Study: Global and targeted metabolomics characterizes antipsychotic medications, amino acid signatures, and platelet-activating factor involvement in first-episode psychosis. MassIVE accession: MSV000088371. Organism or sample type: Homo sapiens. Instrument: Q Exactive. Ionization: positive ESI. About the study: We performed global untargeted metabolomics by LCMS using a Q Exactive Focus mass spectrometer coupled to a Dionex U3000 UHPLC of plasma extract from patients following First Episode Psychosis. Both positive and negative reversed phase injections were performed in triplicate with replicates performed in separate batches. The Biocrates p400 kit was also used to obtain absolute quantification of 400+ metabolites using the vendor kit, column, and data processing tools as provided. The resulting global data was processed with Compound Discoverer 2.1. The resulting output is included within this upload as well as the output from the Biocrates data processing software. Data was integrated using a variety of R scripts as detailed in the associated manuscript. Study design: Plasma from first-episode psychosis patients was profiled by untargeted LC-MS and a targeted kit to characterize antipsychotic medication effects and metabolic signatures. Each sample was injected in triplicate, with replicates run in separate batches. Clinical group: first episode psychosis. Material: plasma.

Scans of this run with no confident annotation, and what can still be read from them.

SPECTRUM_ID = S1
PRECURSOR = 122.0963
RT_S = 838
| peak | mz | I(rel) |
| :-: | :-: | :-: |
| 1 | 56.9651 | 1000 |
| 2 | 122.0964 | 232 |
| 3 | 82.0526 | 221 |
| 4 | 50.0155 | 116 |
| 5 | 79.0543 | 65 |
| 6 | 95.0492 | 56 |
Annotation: Tentative composition C8H12N+. Much of the strong signal is not assigned to this ion.

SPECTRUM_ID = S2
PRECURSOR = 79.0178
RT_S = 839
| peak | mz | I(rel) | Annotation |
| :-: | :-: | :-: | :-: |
| 1 | 53.0026 | 1000 | C3HO+ (C2H2 lost) |
| 2 | 63.9979 | 217 |  |
| 3 | 79.0214 | 213 |  |
| 4 | 55.0181 | 96 |  |
| 5 | 53.9979 | 66 |  |
| 6 | 53.0389 | 63 |  |
| 7 | 70.3801 | 45 |  |
Annotation: Tentative composition C5H3O+. This scan alone may not settle the call. (p = 0.74)

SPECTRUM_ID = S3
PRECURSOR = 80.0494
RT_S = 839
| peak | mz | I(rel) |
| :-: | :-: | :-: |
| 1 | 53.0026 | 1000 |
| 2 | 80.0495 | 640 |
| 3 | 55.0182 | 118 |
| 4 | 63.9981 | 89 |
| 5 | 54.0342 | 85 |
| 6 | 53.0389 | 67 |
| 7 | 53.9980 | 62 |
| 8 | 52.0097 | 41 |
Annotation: Ion formula C5H6N+; adduct and structure open. This scan alone may not settle the call. Much of the strong signal is not assigned to this ion.
